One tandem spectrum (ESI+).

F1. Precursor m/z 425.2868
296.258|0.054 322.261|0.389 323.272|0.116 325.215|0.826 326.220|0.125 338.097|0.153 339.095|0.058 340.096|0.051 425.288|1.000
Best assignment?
Ion formula probably C22H42NaO6+. Another ion of the same compound would help confirm this. Observed at 492 s.

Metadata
Sample origin: Mus musculus
Mass spectrometer: impact
Method: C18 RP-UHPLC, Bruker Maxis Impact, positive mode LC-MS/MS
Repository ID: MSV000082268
